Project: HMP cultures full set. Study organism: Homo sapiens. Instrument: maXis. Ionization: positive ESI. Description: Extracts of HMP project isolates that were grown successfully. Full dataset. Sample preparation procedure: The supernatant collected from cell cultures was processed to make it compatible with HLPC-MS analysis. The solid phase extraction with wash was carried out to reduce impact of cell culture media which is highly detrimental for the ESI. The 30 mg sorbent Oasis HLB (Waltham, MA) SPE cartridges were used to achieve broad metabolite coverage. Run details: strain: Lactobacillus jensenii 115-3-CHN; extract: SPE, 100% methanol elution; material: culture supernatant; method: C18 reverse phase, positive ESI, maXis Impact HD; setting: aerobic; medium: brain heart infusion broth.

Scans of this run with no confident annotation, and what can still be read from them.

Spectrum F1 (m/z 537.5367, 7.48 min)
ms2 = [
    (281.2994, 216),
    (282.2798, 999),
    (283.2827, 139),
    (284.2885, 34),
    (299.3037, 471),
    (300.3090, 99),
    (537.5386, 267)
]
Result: Fragments: 299.3037 C18H39N2O+, 282.2798 C18H36NO+. Tentatively N-[2-(hexadecanoylamino)ethyl]hexadecanamide, CCCCCCCCCCCCCCCC(=O)NCCNC(=O)CCCCCCCCCCCCCCC or a related isomer (C34H68N2O2, [M+H]+).
Structure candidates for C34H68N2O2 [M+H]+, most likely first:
  N-[2-(hexadecanoylamino)ethyl]hexadecanamide, CCCCCCCCCCCCCCCC(=O)NCCNC(=O)CCCCCCCCCCCCCCC 0.66
  none of these 0.34

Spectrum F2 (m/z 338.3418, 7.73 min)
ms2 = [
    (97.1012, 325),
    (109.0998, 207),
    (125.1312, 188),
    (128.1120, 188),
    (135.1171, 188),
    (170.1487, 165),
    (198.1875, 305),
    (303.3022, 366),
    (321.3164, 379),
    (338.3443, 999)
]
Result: Neutral losses: H2O + NH3 to 303.3022. Tentative formulas, best first: C22H44NO+ 0.80. Top candidate: [M+H]+ of C22H43NO. Under C22H44NO+: assigned ions: 321.3164 C22H41O+, 303.3022 C22H39+.

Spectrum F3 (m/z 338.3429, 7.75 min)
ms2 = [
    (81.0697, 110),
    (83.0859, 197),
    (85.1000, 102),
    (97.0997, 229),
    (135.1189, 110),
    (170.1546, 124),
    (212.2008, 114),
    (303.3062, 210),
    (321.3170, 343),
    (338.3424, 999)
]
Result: Neutral losses: NH3 to 321.3170, H2O + NH3 to 303.3062. Ion formula C22H44NO+; adduct and structure open.

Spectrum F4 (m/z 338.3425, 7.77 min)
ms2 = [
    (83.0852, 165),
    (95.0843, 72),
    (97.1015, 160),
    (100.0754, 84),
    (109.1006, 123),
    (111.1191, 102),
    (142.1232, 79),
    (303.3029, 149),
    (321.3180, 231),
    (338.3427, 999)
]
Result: Neutral losses: H2O + NH3 to 303.3029. Assigned ions: 303.3029 C22H39+, 97.1015 C7H13+, 83.0852 C6H11+. Ion formula C22H44NO+; adduct and structure open.

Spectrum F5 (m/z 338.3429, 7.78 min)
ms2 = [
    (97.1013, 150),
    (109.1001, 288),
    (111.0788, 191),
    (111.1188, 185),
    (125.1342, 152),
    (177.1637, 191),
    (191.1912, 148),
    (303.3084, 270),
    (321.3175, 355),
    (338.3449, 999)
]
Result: By mass alone: 97.1013 C7H13+.

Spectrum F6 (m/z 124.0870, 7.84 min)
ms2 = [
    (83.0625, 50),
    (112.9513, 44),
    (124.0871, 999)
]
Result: Ion formula C6H10N3+; adduct and structure open. This scan alone may not settle the call.

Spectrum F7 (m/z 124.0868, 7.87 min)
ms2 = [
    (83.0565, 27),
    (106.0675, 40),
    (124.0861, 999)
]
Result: Ion formula C6H10N3+; adduct and structure open. This scan alone may not settle the call.

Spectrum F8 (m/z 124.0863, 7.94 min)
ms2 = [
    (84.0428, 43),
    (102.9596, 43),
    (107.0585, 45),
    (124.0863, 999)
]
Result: Neutral losses: NH3 to 107.0585. Ion formula C6H10N3+; adduct and structure open. This scan alone may not settle the call.

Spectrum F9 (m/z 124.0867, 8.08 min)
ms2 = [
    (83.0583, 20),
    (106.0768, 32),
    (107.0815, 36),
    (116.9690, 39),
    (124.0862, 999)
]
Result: Ion formula probably C6H10N3+.

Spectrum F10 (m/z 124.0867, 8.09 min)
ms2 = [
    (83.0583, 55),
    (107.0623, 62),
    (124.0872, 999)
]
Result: Ion formula probably C6H10N3+. This scan alone may not settle the call.

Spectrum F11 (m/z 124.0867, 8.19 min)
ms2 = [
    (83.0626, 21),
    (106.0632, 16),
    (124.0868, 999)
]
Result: Ion formula C6H10N3+; adduct and structure open. This scan alone may not settle the call.

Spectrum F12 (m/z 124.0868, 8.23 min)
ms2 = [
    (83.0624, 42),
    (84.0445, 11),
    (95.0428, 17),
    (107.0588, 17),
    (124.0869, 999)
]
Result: Ion formula C6H10N3+; adduct and structure open.

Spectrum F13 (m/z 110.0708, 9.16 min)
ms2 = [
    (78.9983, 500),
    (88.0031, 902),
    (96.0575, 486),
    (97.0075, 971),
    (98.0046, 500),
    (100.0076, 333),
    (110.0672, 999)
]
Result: Likely formula C5H7N3 ([M+H]+, ion C5H8N3+).

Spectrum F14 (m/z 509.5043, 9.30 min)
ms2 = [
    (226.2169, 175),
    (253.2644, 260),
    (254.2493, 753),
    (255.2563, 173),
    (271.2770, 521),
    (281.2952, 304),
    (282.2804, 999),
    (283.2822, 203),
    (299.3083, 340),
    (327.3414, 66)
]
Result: Tentatively N-[2-(tetradecanoylamino)ethyl]hexadecanamide, CCCCCCCCCCCCCCCC(=O)NCCNC(=O)CCCCCCCCCCCCC or a related isomer (C32H64N2O2, [M+H]+). This scan alone may not settle the call.
Structure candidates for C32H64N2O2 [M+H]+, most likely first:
  N-[2-(tetradecanoylamino)ethyl]hexadecanamide, CCCCCCCCCCCCCCCC(=O)NCCNC(=O)CCCCCCCCCCCCC 0.69
  none of these 0.31

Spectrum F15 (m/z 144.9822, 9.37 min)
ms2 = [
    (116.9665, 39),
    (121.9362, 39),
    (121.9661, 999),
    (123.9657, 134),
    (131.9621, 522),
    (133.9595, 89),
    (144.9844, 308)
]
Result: Likely inorganic or metal-containing ion.

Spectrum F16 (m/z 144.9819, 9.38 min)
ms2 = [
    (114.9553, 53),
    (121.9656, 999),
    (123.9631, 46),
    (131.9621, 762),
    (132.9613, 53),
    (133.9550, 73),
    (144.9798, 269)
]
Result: Likely inorganic or metal-containing ion.

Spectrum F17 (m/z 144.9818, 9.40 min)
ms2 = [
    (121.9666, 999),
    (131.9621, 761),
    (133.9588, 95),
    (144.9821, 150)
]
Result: Ion formula probably C2H7ClO3P+. This scan alone may not settle the call. Some main peaks are unassigned, so the spectrum may be mixed.

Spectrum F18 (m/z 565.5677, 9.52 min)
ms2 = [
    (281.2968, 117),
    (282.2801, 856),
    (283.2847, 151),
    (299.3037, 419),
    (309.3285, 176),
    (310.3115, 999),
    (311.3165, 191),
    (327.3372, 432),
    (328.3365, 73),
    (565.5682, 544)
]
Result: Main product ions: 327.3372 C20H43N2O+, 310.3115 C20H40NO+, 299.3037 C18H39N2O+, 282.2801 C18H36NO+. Likely N-[2-(hexadecanoylamino)ethyl]octadecanamide, CCCCCCCCCCCCCCCCCC(=O)NCCNC(=O)CCCCCCCCCCCCCCC or a close isomer (C36H72N2O2, [M+H]+).
Structure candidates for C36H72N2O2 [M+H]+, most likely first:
  N-[2-(hexadecanoylamino)ethyl]octadecanamide, CCCCCCCCCCCCCCCCCC(=O)NCCNC(=O)CCCCCCCCCCCCCCC 0.72
  none of these 0.28

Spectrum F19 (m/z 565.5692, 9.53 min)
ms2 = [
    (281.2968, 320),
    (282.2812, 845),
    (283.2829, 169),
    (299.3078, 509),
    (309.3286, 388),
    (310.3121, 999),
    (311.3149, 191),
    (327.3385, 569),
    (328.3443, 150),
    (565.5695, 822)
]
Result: Ion formula C36H73N2O2+; adduct and structure open. This scan alone may not settle the call.

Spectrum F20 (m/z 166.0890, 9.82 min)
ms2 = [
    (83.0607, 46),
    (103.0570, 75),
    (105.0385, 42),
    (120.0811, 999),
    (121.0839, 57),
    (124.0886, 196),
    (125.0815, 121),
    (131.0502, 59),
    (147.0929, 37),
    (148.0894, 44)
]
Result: Ion formula probably C6H16NO2S+. This scan alone may not settle the call.

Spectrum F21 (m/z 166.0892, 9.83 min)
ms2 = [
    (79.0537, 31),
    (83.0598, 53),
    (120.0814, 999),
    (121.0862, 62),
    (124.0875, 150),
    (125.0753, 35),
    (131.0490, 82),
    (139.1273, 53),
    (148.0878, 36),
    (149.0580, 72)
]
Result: Ion formula probably C6H16NO2S+. This scan alone may not settle the call.

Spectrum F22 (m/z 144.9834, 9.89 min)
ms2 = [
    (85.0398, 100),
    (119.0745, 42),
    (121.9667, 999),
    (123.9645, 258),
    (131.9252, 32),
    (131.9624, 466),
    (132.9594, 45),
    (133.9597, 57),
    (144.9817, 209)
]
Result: Likely inorganic or metal-containing ion.

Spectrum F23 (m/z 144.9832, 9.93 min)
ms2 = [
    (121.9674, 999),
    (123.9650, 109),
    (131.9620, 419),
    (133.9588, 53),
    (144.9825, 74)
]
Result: Likely inorganic or metal-containing ion.

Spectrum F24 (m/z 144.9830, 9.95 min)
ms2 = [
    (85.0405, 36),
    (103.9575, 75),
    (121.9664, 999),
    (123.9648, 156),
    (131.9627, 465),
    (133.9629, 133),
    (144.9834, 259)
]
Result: Likely inorganic or metal-containing ion.

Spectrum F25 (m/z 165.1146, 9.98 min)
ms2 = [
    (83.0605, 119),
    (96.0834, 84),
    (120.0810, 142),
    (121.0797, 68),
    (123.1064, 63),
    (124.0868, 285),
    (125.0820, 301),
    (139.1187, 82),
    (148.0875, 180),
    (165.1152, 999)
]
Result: Neutral losses: NH3 to 148.0875. By mass alone: 83.0605 C4H7N2+. Tentative formulas, best first: C8H13N4+ 0.88.

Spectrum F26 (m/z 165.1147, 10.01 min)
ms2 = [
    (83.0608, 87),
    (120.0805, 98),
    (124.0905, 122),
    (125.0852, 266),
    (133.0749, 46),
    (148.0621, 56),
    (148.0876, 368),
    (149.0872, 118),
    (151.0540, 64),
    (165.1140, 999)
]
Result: Neutral losses: NH3 to 148.0876. Ion formula probably C8H13N4+. This scan alone may not settle the call.
